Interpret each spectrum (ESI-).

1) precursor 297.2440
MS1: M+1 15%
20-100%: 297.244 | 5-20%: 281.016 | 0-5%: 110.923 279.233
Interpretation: Mass differences fit H2O to 279.233. Likely formula C18H34O3 ([M-H]-, ion C18H33O3-). RT 420 s. Energy setting: 30.

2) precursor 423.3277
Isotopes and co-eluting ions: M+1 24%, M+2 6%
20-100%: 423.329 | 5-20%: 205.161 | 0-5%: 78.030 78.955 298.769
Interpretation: Likely formula C29H44O2 ([M-H]-, ion C29H43O2-). RT 421 s. Energy setting: 30.
Possible structures for C29H44O2 [M-H]- (probability): Antioxidant 702, CC(C)(C)c1cc(Cc2cc(C(C)(C)C)c(O)c(C(C)(C)C)c2)cc(C(C)(C)C)c1O (30%); CC(C)(C)c1cc(Cc2cc(C(C)(C)C)cc(C(C)(C)C)c2O)c(O)c(C(C)(C)C)c1 (9%); CC(C)(C)CC(C)(C)c1ccc(O)c(Cc2cc(C(C)(C)CC(C)(C)C)ccc2O)c1 (6%); CC(C)CCCCCc1ccc(O)c(Cc2cc(CCCCCC(C)C)ccc2O)c1 (4%); 2-[(2-hydroxy-4-octylphenyl)methyl]-5-octylphenol, CCCCCCCCc1ccc(Cc2ccc(CCCCCCCC)cc2O)c(O)c1 (4%); not listed (47%)

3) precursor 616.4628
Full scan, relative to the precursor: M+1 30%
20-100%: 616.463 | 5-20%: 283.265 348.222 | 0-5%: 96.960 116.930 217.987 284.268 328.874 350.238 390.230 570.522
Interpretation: Likely formula C34H67NO6S ([M-H]-, ion C34H66NO6S-). Likely class: Fatty Acyls. RT 421 s. Energy setting: 30.
Possible structures for C34H67NO6S [M-H]- (probability): Flavocristamide A, CC(C)CCCCCCCCCC=CC(O)C(CS(=O)(=O)O)NC(=O)CC(O)CCCCCCCCCCCC(C)C (49%); CCCCCCCCCCCCC=CC(O)C(CS(=O)(=O)O)NC(=O)C(O)CCCCCCCCCCCCCCC (8%); not listed (43%)

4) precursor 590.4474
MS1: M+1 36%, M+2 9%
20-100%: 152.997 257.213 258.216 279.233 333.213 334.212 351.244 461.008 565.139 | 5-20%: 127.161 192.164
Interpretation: Ion formula C32H64NO6S-; adduct and structure open. A better scan would help confirm this. RT 421 s. Energy setting: 30.

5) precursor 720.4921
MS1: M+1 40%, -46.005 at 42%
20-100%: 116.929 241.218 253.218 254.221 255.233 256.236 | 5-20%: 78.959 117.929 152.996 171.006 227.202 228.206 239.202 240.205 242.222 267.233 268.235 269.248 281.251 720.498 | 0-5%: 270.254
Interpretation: Ion formula C38H72O10P-; adduct and structure open. What was isolated is the M+1 isotope of that ion. RT 421 s. Energy setting: 30.

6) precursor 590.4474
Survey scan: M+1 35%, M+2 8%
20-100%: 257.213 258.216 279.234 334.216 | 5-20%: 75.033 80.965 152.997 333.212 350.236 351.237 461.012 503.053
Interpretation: Best ion formula, uncertain: C32H64NO6S-. RT 421 s. Energy setting: 30.

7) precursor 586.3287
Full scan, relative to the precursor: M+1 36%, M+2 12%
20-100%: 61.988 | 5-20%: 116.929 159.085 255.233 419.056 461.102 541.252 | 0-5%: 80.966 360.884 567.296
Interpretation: No confident formula. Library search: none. RT 422 s. Energy setting: 30.

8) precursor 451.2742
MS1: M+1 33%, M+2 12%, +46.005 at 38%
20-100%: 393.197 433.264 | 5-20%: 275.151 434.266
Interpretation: Mass differences fit H2O to 433.264. Formula candidates: C22H43O7S- (score 0.25, explains 63%). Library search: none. RT 422 s. Energy setting: 30.

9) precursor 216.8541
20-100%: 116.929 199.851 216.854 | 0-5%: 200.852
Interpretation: Likely inorganic or metal-containing ion. RT 423 s. Energy setting: 30.

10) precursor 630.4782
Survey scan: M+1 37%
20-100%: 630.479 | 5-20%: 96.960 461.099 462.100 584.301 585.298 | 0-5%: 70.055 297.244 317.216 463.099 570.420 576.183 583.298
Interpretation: Best ion formula, uncertain: C35H68NO6S-. RT 423 s. Energy setting: 30.

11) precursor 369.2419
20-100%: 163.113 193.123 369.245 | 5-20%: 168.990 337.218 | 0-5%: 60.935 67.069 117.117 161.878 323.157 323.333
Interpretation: Formula candidates: C19H33N2O5- (score 0.12, explains 53%). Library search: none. The spectrum may be mixed. RT 424 s. Energy setting: 30.

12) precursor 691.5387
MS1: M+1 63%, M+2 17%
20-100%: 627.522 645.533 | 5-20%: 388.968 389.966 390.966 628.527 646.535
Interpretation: Likely inorganic or metal-containing ion. RT 424 s. Energy setting: 30.

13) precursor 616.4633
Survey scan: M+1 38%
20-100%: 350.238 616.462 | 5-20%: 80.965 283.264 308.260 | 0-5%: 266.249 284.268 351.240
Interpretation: Likely formula C34H67NO6S ([M-H]-, ion C34H66NO6S-). Likely class: Fatty Acyls. RT 425 s. Energy setting: 30.
Possible structures for C34H67NO6S [M-H]- (probability): CC(C)CCCCCCCC=CCCC(O)CC(=O)NC(CS(=O)(=O)O)C(O)CCCCCCCCCCCC(C)C (6%); CCCCCCCCCC=CCCCCC(O)C(=O)NC(CS(=O)(=O)O)C(O)CCCCCCCCCCCCCC (in silico) (4%); not listed (90%)

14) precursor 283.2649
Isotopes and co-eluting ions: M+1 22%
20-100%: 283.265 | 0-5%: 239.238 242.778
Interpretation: Best ion formula, uncertain: C18H35O2-. A better scan would help confirm this. RT 426 s. Energy setting: 30.
Possible structures for C18H36O2 [M-H]- (probability): stearic acid, CCCCCCCCCCCCCCCCCC(=O)O (31%); not listed (69%)

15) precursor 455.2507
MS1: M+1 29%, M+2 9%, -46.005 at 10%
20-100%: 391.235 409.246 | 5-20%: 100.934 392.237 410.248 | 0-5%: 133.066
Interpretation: Mass differences fit CH2O2 to 409.246, CH2O2 + H2O to 391.235. No confident formula. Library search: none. RT 426 s. Energy setting: 30.

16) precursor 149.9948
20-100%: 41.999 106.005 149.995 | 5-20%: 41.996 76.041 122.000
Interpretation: Mass differences fit CO to 122.000, CO2 to 106.005. Best ion formula, uncertain: C5N3O3-. RT 426 s. Energy setting: 30.

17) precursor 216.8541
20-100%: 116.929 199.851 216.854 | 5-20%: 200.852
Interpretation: Likely inorganic or metal-containing ion. RT 427 s. Energy setting: 30.

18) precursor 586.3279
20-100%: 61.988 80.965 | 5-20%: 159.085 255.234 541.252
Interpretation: Formula candidates: C26H52NO11S- (score 0.08, explains 82%). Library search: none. The spectrum may be mixed. RT 427 s. Energy setting: 30.

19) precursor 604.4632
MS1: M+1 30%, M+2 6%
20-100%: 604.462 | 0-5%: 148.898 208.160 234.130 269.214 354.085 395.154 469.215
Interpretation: Best ion formula, uncertain: C33H66NO6S-. A better scan would help confirm this. RT 428 s. Energy setting: 30.

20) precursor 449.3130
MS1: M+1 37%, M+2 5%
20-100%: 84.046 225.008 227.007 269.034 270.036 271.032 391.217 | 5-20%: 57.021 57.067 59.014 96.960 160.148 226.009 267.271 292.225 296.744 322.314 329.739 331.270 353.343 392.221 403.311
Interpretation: No confident formula. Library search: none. RT 428 s. Energy setting: 30.

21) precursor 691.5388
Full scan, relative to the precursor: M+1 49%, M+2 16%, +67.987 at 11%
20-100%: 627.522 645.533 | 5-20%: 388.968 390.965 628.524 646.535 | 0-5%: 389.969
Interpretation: Likely inorganic or metal-containing ion. RT 428 s. Energy setting: 30.

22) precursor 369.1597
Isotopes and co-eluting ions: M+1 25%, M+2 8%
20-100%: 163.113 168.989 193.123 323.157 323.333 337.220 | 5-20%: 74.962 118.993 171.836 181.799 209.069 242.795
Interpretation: Formula candidates: C17H26N2O5P- (score 0.13, explains 51%). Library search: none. RT 428 s. Energy setting: 30.

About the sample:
Organism: Thermus thermophilus
Acquired on: Thermo Orbitrap Exploris 120
Treatment: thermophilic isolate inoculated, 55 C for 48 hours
Material: sterilized milk culture
Method: negative ion mode
Strain: isolate AR1
Group: thermophile
Sample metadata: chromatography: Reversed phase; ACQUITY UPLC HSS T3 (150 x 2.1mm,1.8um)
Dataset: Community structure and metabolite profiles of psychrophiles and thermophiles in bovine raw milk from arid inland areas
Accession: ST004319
